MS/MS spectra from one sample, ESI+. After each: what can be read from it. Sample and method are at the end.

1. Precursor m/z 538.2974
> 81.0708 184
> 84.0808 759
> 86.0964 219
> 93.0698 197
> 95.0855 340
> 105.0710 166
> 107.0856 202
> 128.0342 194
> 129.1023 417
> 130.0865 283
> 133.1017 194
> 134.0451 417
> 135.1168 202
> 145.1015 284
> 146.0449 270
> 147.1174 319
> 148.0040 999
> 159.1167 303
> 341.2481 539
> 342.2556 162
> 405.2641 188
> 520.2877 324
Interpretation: Neutral losses: H2O to 520.2877. Small ions: 159.1167 C12H15+, 147.1174 C11H15+, 145.1015 C11H13+, 135.1168 C10H15+, 133.1017 C10H13+, 130.0865 C6H12NO2+, 128.0342 C5H6NO3+, 107.0856 C8H11+, 95.0855 C7H11+, 93.0698 C7H9+, 86.0964 C5H12N+, 84.0808 C5H10N+, 81.0708 C6H9+. Possible markers: 86.0964 (leucine or isoleucine immonium), 84.0808 (lysine or pipecolate immonium). Formula: undetermined. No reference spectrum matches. Retention 3.2 min.

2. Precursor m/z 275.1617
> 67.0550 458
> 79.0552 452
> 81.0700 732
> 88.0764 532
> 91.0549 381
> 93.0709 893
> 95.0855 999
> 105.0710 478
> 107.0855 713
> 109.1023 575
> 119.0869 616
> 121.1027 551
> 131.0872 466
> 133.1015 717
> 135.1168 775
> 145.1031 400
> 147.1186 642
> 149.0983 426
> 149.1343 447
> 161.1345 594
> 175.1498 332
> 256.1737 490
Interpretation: Small ions: 135.1168 C10H15+, 133.1015 C10H13+, 107.0855 C8H11+, 95.0855 C7H11+, 91.0549 C7H7+, 88.0764 C4H10NO+, 81.0700 C6H9+, 79.0552 C6H7+, 67.0550 C5H7+. Possible markers: 91.0549 (benzyl or tropylium). Formula: undetermined. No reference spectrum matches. Retention 5.0 min.

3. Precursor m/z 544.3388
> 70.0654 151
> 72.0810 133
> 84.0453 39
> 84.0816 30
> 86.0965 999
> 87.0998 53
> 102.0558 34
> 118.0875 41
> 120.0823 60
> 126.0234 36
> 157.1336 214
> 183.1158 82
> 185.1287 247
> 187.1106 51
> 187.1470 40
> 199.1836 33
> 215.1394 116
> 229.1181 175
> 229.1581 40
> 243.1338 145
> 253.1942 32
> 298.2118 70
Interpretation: Small ions: 86.0965 C5H12N+, 72.0810 C4H10N+, 70.0654 C4H8N+. Possible markers: 86.0965 (leucine or isoleucine immonium), 70.0654 (proline immonium). Tentative formulas, best first: C30H46N3O6+, score 0.14. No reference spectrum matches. Retention 2.7 min.

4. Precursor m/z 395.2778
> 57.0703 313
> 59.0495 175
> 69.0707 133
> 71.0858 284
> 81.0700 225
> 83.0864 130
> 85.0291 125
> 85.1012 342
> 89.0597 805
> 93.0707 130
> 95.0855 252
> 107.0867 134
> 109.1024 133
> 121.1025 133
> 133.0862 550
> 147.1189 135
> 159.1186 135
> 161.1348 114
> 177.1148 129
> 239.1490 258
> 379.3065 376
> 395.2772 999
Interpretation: Small ions: 133.0862 C6H13O3+, 95.0855 C7H11+, 93.0707 C7H9+, 89.0597 C4H9O2+, 85.1012 C6H13+, 85.0291 C4H5O2+, 83.0864 C6H11+, 81.0700 C6H9+, 71.0858 C5H11+, 69.0707 C5H9+, 59.0495 C3H7O+, 57.0703 C4H9+. Possible markers: 133.0862 (polyethylene glycol unit), 89.0597 (polyethylene glycol unit). Formula: undetermined. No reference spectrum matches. Retention 5.2 min.

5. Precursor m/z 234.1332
> 57.0707 90 = C4H9+
> 69.0707 84 = C5H9+
> 70.0654 195 = C4H8N+
> 72.0812 151 = C4H10N+
> 74.0602 407 = C3H8NO+
> 84.0815 109 = C5H10N+
> 85.0653 83 = C5H9O+
> 86.0964 470 = C5H12N+
> 88.0222 111
> 90.0556 51 = C3H8NO2+
> 104.0706 999 = C4H10NO2+
> 110.0724 125
> 130.0510 69
> 132.1035 98
> 156.0783 86
> 158.1194 82
> 179.1090 115
> 187.1463 105
> 202.1100 128
> 208.0622 64
> 216.1256 113
> 234.1356 108 = precursor
Interpretation: Tentatively Methyl pantothenate, COC(=O)CCNC(=O)C(O)C(C)(C)CO (C10H19NO5, [M+H]+). Class: Carboxylic acids and derivatives. Estimated probability 0.54. Retention 1.5 min.
Candidates for C10H19NO5 [M+H]+, with the chance of each: Methyl pantothenate, COC(=O)CCNC(=O)C(O)C(C)(C)CO: 54%; CC(CC(=O)O)NC(=O)C(O)C(C)(C)CO: 3%; none of these: 43%

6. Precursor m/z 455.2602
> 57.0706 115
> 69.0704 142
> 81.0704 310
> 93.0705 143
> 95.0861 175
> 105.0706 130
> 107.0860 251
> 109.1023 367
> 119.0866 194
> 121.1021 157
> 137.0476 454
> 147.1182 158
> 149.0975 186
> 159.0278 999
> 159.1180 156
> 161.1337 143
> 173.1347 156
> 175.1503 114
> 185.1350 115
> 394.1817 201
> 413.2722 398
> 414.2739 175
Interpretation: Small ions: 121.1021 C9H13+, 107.0860 C8H11+, 105.0706 C8H9+, 95.0861 C7H11+, 93.0705 C7H9+, 81.0704 C6H9+, 69.0704 C5H9+, 57.0706 C4H9+. Formula: undetermined. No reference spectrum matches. Retention 4.6 min.

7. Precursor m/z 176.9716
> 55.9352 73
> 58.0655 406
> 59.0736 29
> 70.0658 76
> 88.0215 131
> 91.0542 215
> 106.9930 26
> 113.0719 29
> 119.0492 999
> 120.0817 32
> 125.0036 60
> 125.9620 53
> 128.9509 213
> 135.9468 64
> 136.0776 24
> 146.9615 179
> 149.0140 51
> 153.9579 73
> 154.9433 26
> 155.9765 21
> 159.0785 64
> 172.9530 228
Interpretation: Reads as inorganic or metal-containing ion. This scan alone may not settle the call. Estimated probability 0.78. Retention 1.6 min.

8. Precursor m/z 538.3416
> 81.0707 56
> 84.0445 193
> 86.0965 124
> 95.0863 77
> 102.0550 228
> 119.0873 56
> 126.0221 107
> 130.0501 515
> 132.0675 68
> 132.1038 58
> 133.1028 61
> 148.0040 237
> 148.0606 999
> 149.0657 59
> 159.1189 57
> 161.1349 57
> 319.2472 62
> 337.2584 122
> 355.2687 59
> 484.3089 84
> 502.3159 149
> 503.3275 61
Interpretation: Small ions: 130.0501 C5H8NO3+, 102.0550 C4H8NO2+, 95.0863 C7H11+, 86.0965 C5H12N+, 84.0445 C4H6NO+, 81.0707 C6H9+. Possible markers: 84.0445 (glutamate or glutamine fragment). Formula: undetermined. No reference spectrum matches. Retention 3.6 min.

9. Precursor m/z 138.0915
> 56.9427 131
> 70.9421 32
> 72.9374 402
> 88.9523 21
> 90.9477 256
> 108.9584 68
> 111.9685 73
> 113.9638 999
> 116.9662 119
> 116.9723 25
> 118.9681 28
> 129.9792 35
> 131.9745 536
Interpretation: Reads as inorganic or metal-containing ion. Estimated probability 0.80. Retention 8.2 min.

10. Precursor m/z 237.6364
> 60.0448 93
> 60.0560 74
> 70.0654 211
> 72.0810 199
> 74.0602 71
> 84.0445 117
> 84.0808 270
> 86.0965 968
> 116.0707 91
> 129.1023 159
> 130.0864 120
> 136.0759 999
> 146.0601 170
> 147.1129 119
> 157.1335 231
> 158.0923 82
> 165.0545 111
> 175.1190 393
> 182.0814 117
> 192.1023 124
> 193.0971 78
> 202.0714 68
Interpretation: Formula: undetermined. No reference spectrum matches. Retention 0.5 min.

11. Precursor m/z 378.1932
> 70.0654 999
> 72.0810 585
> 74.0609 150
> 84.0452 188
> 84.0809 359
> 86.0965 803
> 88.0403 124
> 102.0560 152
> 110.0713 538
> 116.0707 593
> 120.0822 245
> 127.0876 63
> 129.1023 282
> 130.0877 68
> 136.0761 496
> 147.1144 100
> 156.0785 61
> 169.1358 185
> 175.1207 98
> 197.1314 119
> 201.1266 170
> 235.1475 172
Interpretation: Small ions: 136.0761 C8H10NO+, 127.0876 C6H11N2O+, 116.0707 C5H10NO2+, 88.0403 C3H6NO2+, 86.0965 C5H12N+, 84.0809 C5H10N+, 84.0452 C4H6NO+, 74.0609 C3H8NO+, 72.0810 C4H10N+, 70.0654 C4H8N+. Possible markers: 136.0761 (tyrosine immonium), 86.0965 (leucine or isoleucine immonium), 84.0809 (lysine or pipecolate immonium). Formula: undetermined. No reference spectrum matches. Retention 1.6 min.

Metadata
Sample origin: Mus musculus
MS platform: Q-Exactive
Preparation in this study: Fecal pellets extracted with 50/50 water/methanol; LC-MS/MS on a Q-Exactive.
Genotype: LDLR knockout
Medium: high-fat diet
Latitude and longitude as deposited: 32.84 N, 117.26 W
Setting: On counter
Time: collection 14
Treatment: room air control
Dose: 8 weeks
Cage: 3
Material: feces
Extract: 50/50 water/methanol
Study: Mouse Fecal Metabolites
